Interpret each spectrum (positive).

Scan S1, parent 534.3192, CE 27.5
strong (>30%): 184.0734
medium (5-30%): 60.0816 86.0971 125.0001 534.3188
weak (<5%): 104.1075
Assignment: Probably PC 18:2, C26H48NO8P, as [M+H]+. Estimated probability 0.72.
Annotated peaks: m/z 60.0816 C3H10N+; m/z 86.0971 C5H12N+; m/z 125.0001 C2H6O4P+; m/z 184.0734 C5H15NO4P+; m/z 534.3188 C26H49NO8P+ (precursor)

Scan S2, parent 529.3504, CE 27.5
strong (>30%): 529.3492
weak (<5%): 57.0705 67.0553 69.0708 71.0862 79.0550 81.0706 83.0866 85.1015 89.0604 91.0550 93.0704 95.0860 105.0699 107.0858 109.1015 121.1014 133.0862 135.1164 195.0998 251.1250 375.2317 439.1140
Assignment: Ion formula probably C30H50NaO6+.
Annotated peaks: m/z 57.0705 C4H9+; m/z 67.0553 C5H7+; m/z 69.0708 C5H9+; m/z 71.0862 C5H11+; m/z 79.0550 C6H7+; m/z 81.0706 C6H9+; m/z 83.0866 C6H11+; m/z 85.1015 C6H13+; m/z 91.0550 C7H7+; m/z 93.0704 C7H9+; m/z 95.0860 C7H11+; m/z 105.0699 C8H9+; m/z 107.0858 C8H11+; m/z 109.1015 C8H13+; m/z 121.1014 C9H13+; m/z 135.1164 C10H15+; m/z 195.0998 C9H16NaO3+; m/z 529.3492 C30H50NaO6+ (precursor)

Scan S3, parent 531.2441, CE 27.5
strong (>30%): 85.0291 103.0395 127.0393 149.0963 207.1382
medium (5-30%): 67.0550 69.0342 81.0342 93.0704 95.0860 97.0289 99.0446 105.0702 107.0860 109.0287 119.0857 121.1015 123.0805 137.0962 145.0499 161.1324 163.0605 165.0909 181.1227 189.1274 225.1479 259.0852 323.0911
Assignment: Ion C25H39O12+, likely [M+H]+ of C25H38O12; structure open. Estimated probability 0.85.
Annotated peaks: m/z 67.0550 C5H7+; m/z 69.0342 C4H5O+; m/z 81.0342 C5H5O+; m/z 85.0291 C4H5O2+; m/z 93.0704 C7H9+; m/z 95.0860 C7H11+; m/z 97.0289 C5H5O2+; m/z 99.0446 C5H7O2+; m/z 103.0395 C4H7O3+; m/z 105.0702 C8H9+; m/z 107.0860 C8H11+; m/z 109.0287 C6H5O2+; m/z 119.0857 C9H11+; m/z 121.1015 C9H13+; m/z 123.0805 C8H11O+; m/z 127.0393 C6H7O3+; m/z 137.0962 C9H13O+; m/z 145.0499 C6H9O4+; m/z 149.0963 C10H13O+; m/z 161.1324 C12H17+; m/z 163.0605 C6H11O5+; m/z 165.0909 C10H13O2+; m/z 181.1227 C11H17O2+; m/z 189.1274 C13H17O+; m/z 207.1382 C13H19O2+

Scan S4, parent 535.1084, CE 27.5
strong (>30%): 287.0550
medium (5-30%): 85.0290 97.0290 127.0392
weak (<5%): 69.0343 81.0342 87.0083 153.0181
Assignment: Ion formula C24H23O14+; adduct and structure open.

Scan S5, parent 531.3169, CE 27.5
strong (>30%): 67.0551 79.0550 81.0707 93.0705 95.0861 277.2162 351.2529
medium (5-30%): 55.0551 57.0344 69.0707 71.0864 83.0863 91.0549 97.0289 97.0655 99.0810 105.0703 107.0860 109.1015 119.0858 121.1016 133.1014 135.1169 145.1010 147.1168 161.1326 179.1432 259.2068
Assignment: Ion formula C27H47O10+; adduct and structure open. Class: Fatty Acyls. Estimated probability 0.96.
Annotated peaks: m/z 55.0551 C4H7+; m/z 57.0344 C3H5O+; m/z 67.0551 C5H7+; m/z 69.0707 C5H9+; m/z 71.0864 C5H11+; m/z 79.0550 C6H7+; m/z 81.0707 C6H9+; m/z 83.0863 C6H11+; m/z 91.0549 C7H7+; m/z 93.0705 C7H9+; m/z 95.0861 C7H11+; m/z 97.0289 C5H5O2+; m/z 97.0655 C6H9O+; m/z 99.0810 C6H11O+; m/z 105.0703 C8H9+; m/z 107.0860 C8H11+; m/z 109.1015 C8H13+; m/z 119.0858 C9H11+; m/z 121.1016 C9H13+; m/z 133.1014 C10H13+; m/z 135.1169 C10H15+; m/z 145.1010 C11H13+; m/z 147.1168 C11H15+; m/z 161.1326 C12H17+; m/z 179.1432 C12H19O+; m/z 259.2068 C18H27O+

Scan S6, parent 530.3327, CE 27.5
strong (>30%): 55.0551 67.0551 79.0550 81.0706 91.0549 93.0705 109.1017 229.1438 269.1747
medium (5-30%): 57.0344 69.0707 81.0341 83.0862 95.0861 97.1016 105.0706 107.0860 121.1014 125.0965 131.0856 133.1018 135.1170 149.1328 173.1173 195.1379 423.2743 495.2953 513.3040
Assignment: Ion C27H48NO9+, likely [M+NH4]+ of C27H44O9; structure open. Estimated probability 0.81.
Annotated peaks: m/z 55.0551 C4H7+; m/z 57.0344 C3H5O+; m/z 67.0551 C5H7+; m/z 69.0707 C5H9+; m/z 79.0550 C6H7+; m/z 81.0341 C5H5O+; m/z 81.0706 C6H9+; m/z 83.0862 C6H11+; m/z 91.0549 C7H7+; m/z 93.0705 C7H9+; m/z 95.0861 C7H11+; m/z 97.1016 C7H13+; m/z 105.0706 C8H9+; m/z 107.0860 C8H11+; m/z 109.1017 C8H13+; m/z 121.1014 C9H13+; m/z 125.0965 C8H13O+; m/z 131.0856 C10H11+; m/z 133.1018 C10H13+; m/z 135.1170 C10H15+; m/z 149.1328 C11H17+; m/z 173.1173 C9H17O3+; m/z 195.1379 C12H19O2+; m/z 229.1438 C12H21O4+; m/z 269.1747 C15H25O4+; m/z 423.2743 C24H39O6+

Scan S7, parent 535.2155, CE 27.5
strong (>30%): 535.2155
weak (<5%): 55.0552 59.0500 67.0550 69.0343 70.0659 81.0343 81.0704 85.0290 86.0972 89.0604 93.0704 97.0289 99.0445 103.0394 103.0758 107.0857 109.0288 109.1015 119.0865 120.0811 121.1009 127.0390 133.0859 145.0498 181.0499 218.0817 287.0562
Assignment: By mass alone: 133.0859 C6H13O3+, 127.0390 C6H7O3+, 120.0811 C8H10N+, 119.0865 C9H11+, 109.1015 C8H13+, 109.0288 C6H5O2+, 107.0857 C8H11+, 103.0758 C5H11O2+, 103.0394 C4H7O3+, 99.0445 C5H7O2+, 97.0289 C5H5O2+, 93.0704 C7H9+, 89.0604 C4H9O2+, 86.0972 C5H12N+, 85.0290 C4H5O2+, 81.0704 C6H9+, 81.0343 C5H5O+. No confident formula. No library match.

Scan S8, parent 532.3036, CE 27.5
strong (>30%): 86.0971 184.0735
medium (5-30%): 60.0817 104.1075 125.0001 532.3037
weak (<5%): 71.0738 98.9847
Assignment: A weak lead: PC 18:3, C26H46NO8P, [M+H]+. Estimated probability 0.52.
Annotated peaks: m/z 60.0817 C3H10N+; m/z 86.0971 C5H12N+; m/z 104.1075 C5H14NO+; m/z 125.0001 C2H6O4P+; m/z 184.0735 C5H15NO4P+; m/z 532.3037 C26H47NO8P+ (precursor)

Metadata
Species named by the depositors: Canna indica
Instrument: Q Exactive
Data set: Reference metabolome of Canna indica, several tissues, redundant spectra removed
